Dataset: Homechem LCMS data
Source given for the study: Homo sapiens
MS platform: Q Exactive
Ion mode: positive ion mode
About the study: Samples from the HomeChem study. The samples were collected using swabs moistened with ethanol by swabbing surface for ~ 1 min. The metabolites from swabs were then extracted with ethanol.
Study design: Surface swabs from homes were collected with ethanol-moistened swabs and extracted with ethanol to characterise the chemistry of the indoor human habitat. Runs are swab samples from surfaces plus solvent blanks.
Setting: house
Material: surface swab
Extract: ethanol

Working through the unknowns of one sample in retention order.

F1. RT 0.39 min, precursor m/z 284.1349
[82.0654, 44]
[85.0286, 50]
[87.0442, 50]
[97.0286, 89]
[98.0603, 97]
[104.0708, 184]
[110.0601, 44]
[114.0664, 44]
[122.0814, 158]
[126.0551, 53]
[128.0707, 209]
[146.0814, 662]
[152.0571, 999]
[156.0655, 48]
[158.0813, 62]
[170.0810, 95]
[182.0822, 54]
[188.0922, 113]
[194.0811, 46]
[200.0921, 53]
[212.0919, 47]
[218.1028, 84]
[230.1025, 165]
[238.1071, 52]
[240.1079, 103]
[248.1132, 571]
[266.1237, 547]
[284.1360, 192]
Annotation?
Composition C10H22NO8+; not identified further.
Peak formulas, by exact mass: 82.0654 C5H8N+; 85.0286 C4H5O2+ (C6H17NO6 lost); 87.0442 C4H7O2+ (C6H15NO6 lost); 97.0286 C5H5O2+ (C5H17NO6 lost); 98.0603 C5H8NO+ (C5H14O7 lost); 104.0708 C4H10NO2+ (C6H12O6 lost); 110.0601 C6H8NO+ (C4H14O7 lost); 122.0814 C4H12NO3+ (C6H10O5 lost); 126.0551 C6H8NO2+ (C4H14O6 lost); 128.0707 C6H10NO2+ (C4H12O6 lost); 146.0814 C6H12NO3+ (C4H10O5 lost); 156.0655 C7H10NO3+ (C3H12O5 lost); 158.0813 C7H12NO3+ (C3H10O5 lost); 170.0810 C8H12NO3+ (C2H10O5 lost); 182.0822 C9H12NO3+ (CH10O5 lost); 188.0922 C8H14NO4+ (C2H8O4 lost); 194.0811 C10H12NO3+ (H10O5 lost); 200.0921 C9H14NO4+ (CH8O4 lost); 212.0919 C10H14NO4+ (H8O4 lost); 218.1028 C9H16NO5+ (CH6O3 lost); 230.1025 C10H16NO5+ (3 H2O lost); 240.1079 C8H18NO7+ (C2H4O lost); 248.1132 C10H18NO6+ (2 H2O lost); 266.1237 C10H20NO7+ (H2O lost); 284.1360 C10H22NO8+ precursor

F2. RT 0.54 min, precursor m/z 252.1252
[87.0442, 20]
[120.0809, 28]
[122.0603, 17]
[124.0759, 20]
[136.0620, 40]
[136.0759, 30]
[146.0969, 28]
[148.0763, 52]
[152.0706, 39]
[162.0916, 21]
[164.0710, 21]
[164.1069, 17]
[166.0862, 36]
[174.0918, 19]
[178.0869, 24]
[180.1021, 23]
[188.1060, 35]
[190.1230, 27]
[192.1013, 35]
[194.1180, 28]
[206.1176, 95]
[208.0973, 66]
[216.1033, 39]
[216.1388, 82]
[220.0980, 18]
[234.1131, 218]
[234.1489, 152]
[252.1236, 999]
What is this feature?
Precursor loses 2 H2O to 216.1033. Small ions: 146.0969 C10H12N+, 136.0759 C8H10NO+, 122.0603 C7H8NO+, 120.0809 C8H10N+, 87.0442 C4H7O2+.

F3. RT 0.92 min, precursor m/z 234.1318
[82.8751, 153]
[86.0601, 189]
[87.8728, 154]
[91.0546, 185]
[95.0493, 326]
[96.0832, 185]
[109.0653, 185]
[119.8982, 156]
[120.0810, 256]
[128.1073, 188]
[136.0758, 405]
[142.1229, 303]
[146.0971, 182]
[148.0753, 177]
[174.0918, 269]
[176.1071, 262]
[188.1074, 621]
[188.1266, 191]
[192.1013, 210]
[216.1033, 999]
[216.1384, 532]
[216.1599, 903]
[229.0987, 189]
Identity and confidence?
Precursor loses CH2O2 to 188.1266. Small ions: 146.0971 C10H12N+, 120.0810 C8H10N+, 91.0546 C7H7+, 86.0601 C4H8NO+.

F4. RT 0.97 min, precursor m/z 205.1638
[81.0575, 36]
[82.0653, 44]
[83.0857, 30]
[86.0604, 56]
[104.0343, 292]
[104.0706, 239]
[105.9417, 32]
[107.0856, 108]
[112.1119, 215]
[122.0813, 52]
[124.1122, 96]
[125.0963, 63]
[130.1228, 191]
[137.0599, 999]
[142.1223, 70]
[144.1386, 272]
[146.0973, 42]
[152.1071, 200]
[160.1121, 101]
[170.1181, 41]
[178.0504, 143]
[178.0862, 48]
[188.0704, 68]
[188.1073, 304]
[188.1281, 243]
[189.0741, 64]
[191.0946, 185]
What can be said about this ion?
Unknown.

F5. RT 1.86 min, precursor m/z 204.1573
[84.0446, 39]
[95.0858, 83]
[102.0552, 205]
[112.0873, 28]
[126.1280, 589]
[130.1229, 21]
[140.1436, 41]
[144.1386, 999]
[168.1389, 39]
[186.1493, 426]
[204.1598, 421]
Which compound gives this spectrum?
No confident match or formula.

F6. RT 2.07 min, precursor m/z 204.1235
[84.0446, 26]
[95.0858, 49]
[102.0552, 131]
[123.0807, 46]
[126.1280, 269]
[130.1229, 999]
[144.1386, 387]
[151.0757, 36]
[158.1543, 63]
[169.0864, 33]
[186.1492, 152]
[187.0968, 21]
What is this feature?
Composition C9H18NO4+; not identified further. This scan alone may not settle the call.
Peak formulas, by exact mass: 95.0858 C7H11+ (C2H7NO4 lost); 102.0552 C4H8NO2+ (C5H10O2 lost); 126.1280 C8H16N+ (CH2O4 lost); 130.1229 C7H16NO+ (C2H2O3 lost)

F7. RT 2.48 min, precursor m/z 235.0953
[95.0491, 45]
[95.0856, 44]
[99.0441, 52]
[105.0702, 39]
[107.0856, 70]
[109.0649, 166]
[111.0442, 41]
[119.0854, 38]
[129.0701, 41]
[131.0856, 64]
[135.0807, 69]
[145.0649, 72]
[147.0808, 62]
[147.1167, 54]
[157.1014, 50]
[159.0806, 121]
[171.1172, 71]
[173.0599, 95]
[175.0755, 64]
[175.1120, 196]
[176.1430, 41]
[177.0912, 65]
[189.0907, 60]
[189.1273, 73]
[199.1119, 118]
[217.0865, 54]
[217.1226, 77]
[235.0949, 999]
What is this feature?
C11H16NaO4+; most likely C11H16O4 as [M+Na]+. No structure assigned. Another ion of the same compound would help confirm this.
Peak formulas, by exact mass: 95.0491 C6H7O+ (C5H9NaO3 lost); 95.0856 C7H11+ (C4H5NaO4 lost); 99.0441 C5H7O2+ (C6H9NaO2 lost); 105.0702 C8H9+ (C3H7NaO4 lost); 107.0856 C8H11+ (C3H5NaO4 lost); 109.0649 C7H9O+ (C4H7NaO3 lost); 111.0442 C6H7O2+ (C5H9NaO2 lost); 119.0854 C9H11+ (C2H5NaO4 lost); 129.0701 C10H9+ (CH7NaO4 lost); 131.0856 C10H11+ (CH5NaO4 lost); 145.0649 C10H9O+ (CH7NaO3 lost); 147.0808 C10H11O+ (CH5NaO3 lost); 159.0806 C11H11O+ (H5NaO3 lost); 175.0755 C11H11O2+ (H5NaO2 lost); 177.0912 C11H13O2+ (H3NaO2 lost); 235.0949 C11H16NaO4+ precursor

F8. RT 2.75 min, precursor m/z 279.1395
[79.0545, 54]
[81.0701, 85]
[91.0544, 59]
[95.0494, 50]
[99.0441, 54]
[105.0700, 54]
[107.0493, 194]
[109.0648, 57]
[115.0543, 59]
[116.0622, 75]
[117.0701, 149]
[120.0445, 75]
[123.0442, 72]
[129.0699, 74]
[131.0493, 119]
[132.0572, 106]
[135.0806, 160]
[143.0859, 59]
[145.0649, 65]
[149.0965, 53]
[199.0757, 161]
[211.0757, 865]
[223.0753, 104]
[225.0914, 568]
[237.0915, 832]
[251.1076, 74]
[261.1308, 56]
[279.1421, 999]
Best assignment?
Precursor loses C3H6 to 237.0915, C5H8 to 211.0757. Formula candidates: C19H19O2+, score 0.81. Assuming C19H19O2+: peaks explained: 251.1076 C17H15O2+, 237.0915 C16H13O2+, 225.0914 C15H13O2+, 223.0753 C15H11O2+, 211.0757 C14H11O2+, 199.0757 C13H11O2+, 149.0965 C10H13O+, 145.0649 C10H9O+, 143.0859 C11H11+, 131.0493 C9H7O+, 129.0699 C10H9+, 123.0442 C7H7O2+, 117.0701 C9H9+, 115.0543 C9H7+, 109.0648 C7H9O+, 107.0493 C7H7O+, 105.0700 C8H9+, 99.0441 C5H7O2+, 95.0494 C6H7O+, 91.0544 C7H7+, 81.0701 C6H9+, 79.0545 C6H7+.
